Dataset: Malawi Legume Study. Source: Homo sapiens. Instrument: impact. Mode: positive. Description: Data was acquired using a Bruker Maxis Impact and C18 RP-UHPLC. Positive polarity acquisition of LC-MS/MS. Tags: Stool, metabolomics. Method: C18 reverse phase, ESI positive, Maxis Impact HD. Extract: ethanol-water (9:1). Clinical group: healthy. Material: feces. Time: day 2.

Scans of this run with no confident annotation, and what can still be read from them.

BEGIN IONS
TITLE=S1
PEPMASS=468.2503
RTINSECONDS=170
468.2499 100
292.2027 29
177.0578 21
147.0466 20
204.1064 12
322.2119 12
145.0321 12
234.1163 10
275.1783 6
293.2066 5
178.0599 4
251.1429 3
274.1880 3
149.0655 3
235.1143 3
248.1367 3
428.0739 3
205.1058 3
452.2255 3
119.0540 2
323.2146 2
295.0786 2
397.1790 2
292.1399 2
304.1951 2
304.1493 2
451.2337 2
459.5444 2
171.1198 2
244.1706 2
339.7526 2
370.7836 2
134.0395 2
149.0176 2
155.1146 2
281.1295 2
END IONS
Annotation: [M+H]+ of C26H33N3O5; a weak lead is COc1cc(C=CC(=O)NCCCCNCCCNC(=O)C=Cc2ccc(O)cc2)ccc1O or something close to it.
Structure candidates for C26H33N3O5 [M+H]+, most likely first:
COc1cc(C=CC(=O)N(CCCCN)CCCNC(=O)C=Cc2ccc(O)cc2)ccc1O: 8%
COc1cc(C=CC(=O)NCCCNCCCCNC(=O)C=Cc2ccc(O)cc2)ccc1O: 6%
COc1cc(C=CC(=O)NCCCCNCCCNC(=O)C=Cc2ccc(O)cc2)ccc1O: 6%
COc1cc(C=CC(=O)NCCCN(CCCCN)C(=O)C=Cc2ccc(O)cc2)ccc1O: 3%
none of these: 77%
Assigned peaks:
468.2499: C26H34N3O5+ (precursor)
322.2119: C17H28N3O3+ loss of C9H6O2
292.2027: C16H26N3O2+ loss of C10H8O3
281.1295: C17H17N2O2+ loss of C9H17NO3
275.1783: C21H23+ loss of C5H11N3O5
251.1429: C18H19O+
244.1706: C16H22NO+

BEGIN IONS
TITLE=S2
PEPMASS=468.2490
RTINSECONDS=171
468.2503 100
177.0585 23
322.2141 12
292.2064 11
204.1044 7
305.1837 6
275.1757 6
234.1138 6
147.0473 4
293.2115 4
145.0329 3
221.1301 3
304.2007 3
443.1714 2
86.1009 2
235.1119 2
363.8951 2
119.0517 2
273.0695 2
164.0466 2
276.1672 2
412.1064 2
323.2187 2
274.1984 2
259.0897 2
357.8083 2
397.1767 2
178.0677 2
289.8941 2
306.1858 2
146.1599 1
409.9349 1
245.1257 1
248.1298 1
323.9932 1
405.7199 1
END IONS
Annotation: Ion C26H34N3O5+, likely [M+H]+ of C26H33N3O5; structure open.
Structure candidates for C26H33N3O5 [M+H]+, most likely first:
COc1cc(C=CC(=O)NCCCCNCCCNC(=O)C=Cc2ccc(O)cc2)ccc1O: 17%
COc1cc(C=CC(=O)NCCCNCCCCNC(=O)C=Cc2ccc(O)cc2)ccc1O: 6%
none of these: 77%
Assigned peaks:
468.2503: C26H34N3O5+ (precursor)
397.1767: C22H25N2O5+ loss of C4H9N
305.1837: C17H25N2O3+ loss of C9H9NO2
304.2007: C17H26N3O2+ loss of C9H8O3
292.2064: C21H26N+ loss of C5H8N2O5
275.1757: C16H23N2O2+ loss of C10H11NO3
248.1298: C14H18NO3+
235.1119: C17H15O+
234.1138: C13H16NO3+
221.1301: C12H17N2O2+

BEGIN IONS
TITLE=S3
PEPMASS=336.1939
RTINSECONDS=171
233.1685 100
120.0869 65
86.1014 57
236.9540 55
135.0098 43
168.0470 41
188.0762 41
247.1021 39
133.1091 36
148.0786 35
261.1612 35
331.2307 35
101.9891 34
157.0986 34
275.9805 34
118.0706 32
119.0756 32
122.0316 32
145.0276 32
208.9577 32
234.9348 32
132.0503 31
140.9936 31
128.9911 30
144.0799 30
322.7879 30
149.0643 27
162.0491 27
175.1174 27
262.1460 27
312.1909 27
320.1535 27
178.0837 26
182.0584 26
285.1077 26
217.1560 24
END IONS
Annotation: Ion formula probably C17H26N3O4+. A better scan would help confirm this. Some main peaks are unassigned, so the spectrum may be mixed.

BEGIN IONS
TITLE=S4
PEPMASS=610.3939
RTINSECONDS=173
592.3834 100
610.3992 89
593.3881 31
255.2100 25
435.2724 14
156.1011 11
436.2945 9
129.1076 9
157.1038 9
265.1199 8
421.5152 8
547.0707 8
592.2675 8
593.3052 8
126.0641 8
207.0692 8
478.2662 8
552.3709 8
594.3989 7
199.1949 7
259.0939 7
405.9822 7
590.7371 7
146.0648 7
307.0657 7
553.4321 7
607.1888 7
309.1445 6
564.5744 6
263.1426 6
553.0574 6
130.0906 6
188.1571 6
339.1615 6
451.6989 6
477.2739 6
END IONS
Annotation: Ion formula probably C33H56NO9+. A better scan would help confirm this.
Assigned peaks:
610.3992: C33H56NO9+ (precursor)
592.3834: C33H54NO8+ loss of H2O
435.2724: C25H39O6+ loss of C8H17NO3
263.1426: C19H19O+
255.2100: C19H27+
156.1011: C8H14NO2+

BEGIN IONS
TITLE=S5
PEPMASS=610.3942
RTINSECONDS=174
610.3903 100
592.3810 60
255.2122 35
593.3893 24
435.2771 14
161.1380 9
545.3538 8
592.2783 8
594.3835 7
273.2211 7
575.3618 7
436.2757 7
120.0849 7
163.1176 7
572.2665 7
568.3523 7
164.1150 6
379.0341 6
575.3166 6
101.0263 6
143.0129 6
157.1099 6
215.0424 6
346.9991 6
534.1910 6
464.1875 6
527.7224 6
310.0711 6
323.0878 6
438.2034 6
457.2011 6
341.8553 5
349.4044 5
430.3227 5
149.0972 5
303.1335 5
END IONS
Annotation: Ion formula probably C33H56NO9+.
Structure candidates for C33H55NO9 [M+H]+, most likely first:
CC1C2C(CC3C4CCC5CC(O)CCC5(C)C4CCC32C)OC12NCC(COC1OC(CO)C(O)C(O)C1O)CC2O (in silico): 11%
none of these: 89%
Assigned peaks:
610.3903: C33H56NO9+ (precursor)
592.3810: C33H54NO8+ loss of H2O
575.3618: C33H51O8+ loss of H2O + NH3
568.3523: C30H50NO9+ loss of C3H6
435.2771: C25H39O6+ loss of C8H17NO3
273.2211: C19H29O+
255.2122: C19H27+
149.0972: C10H13O+

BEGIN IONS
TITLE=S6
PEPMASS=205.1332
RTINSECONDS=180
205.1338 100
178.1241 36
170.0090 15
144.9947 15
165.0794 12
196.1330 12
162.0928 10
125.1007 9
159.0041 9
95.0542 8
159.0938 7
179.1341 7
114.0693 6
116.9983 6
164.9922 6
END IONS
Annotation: Ion formula probably C12H17N2O+. A better scan would help confirm this.

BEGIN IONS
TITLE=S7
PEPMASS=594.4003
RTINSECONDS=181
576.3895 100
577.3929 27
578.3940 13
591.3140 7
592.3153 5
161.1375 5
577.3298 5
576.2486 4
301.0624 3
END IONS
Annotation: Ion formula probably C33H56NO8+. A better scan would help confirm this.
Assigned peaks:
576.3895: C33H54NO7+ loss of H2O

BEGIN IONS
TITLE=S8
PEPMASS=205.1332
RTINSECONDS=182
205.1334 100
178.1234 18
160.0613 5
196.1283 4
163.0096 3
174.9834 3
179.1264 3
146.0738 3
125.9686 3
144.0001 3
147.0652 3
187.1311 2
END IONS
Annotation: Ion formula probably C12H17N2O+. A better scan would help confirm this.
